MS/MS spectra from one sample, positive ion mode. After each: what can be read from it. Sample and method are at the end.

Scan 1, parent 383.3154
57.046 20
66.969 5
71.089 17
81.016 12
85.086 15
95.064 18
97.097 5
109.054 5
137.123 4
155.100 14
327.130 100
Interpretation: Ion formula probably C23H43O4+. Possibly formed in the source. Much of the strong signal is not assigned to this ion. RT = 24.3 min

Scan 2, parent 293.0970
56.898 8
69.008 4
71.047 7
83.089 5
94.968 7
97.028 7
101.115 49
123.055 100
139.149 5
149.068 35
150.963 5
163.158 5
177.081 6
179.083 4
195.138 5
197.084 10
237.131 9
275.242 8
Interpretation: Formula: undetermined. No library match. RT = 24.3 min

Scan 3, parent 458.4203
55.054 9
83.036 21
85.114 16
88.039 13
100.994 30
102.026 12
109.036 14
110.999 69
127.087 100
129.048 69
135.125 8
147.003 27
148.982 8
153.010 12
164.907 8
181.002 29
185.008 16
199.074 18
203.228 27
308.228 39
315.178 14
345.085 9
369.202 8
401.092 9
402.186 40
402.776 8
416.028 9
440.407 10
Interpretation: Formula: undetermined. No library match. RT = 24.2 min

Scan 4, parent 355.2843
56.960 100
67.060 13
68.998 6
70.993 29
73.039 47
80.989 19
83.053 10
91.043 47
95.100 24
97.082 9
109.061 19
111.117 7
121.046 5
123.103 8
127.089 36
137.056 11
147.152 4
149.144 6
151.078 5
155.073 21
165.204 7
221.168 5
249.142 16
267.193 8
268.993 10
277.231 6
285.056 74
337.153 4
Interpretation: Ion formula probably C21H39O4+. Much of the strong signal is not assigned to this ion. RT = 24.3 min

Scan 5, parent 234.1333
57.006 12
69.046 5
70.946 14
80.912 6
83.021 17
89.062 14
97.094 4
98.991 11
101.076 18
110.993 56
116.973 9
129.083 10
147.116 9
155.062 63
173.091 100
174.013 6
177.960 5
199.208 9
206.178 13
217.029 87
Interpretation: Ion formula probably C10H20NO5+. This scan alone may not settle the call. Much of the strong signal is not assigned to this ion. RT = 24.3 min

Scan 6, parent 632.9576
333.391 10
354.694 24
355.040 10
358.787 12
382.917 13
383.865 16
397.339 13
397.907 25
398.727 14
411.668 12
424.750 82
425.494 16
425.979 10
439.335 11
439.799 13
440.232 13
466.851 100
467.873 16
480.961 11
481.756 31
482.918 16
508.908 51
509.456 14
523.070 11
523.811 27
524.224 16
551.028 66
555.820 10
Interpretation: Likely inorganic or metal-containing ion. (p = 0.65). RT = 24.3 min

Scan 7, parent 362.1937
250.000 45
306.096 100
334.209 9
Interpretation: Ion formula probably C18H29NNaO5+. This ion alone may not settle the call. Much of the strong signal is not assigned to this ion. RT = 24.3 min

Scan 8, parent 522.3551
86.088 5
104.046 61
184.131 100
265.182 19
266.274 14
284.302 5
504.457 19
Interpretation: Ion formula C26H53NO7P+; adduct and structure open. This scan alone may not settle the call. RT = 24.2 min

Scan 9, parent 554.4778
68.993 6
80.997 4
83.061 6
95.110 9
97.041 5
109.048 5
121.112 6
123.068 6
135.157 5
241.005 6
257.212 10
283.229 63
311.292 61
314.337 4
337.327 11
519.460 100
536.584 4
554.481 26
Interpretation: Ion formula probably C33H64NO5+. RT = 24.2 min

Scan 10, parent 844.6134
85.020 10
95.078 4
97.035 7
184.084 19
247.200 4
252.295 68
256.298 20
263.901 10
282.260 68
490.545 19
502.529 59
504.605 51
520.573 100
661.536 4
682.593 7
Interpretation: Ion formula probably C46H86NO12+. This ion alone may not settle the call. RT = 24.2 min

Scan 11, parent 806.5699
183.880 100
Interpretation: Ion formula probably C46H81NO8P+. Much of the strong signal is not assigned to this ion. RT = 24.3 min

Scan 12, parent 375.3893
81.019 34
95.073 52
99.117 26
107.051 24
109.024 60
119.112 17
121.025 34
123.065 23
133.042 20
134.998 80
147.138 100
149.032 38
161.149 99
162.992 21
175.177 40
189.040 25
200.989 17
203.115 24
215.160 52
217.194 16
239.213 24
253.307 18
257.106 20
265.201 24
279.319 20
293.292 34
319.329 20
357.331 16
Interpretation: Formula: undetermined. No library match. RT = 24.3 min

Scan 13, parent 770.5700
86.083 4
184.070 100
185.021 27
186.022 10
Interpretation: Ion formula C43H81NO8P+; adduct and structure open. RT = 24.3 min

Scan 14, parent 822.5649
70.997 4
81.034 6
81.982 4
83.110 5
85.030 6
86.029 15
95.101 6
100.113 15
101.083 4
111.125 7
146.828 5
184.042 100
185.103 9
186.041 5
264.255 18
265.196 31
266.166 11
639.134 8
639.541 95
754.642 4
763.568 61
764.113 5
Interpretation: Ion formula probably C46H81NO9P+. This scan alone may not settle the call. RT = 24.2 min

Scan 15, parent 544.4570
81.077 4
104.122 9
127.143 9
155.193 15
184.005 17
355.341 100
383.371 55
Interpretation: Ion formula probably C31H62NO6+. This scan alone may not settle the call. RT = 24.2 min

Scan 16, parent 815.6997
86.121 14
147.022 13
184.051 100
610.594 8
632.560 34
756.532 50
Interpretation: Ion formula probably C47H96N2O6P+. (p = 0.68). RT = 24.2 min

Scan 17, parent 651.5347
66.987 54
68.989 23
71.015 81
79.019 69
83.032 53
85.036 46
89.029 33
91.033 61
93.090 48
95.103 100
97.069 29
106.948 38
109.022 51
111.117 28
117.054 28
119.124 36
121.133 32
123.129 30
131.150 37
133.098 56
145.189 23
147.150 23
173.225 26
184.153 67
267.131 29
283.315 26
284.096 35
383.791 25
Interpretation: Ion formula probably C43H71O4+. This scan alone may not settle the call. RT = 24.3 min

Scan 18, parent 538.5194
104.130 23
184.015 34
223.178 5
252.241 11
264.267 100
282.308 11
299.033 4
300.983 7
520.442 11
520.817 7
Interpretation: Likely the lipid Cer 34:1;O2 (C34H67NO3, [M+H]+). (p = 0.87). RT = 24.3 min

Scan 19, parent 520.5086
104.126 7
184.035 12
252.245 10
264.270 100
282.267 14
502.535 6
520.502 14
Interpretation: Ion formula probably C34H66NO2+. RT = 24.2 min

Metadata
Organism: Homo sapiens
Mass spectrometer: Orbitrap Eclipse
This injection: method: MS/MS in quadrupole linear ion trap; material: plasma (NIST SRM 1950 reference material)
Title: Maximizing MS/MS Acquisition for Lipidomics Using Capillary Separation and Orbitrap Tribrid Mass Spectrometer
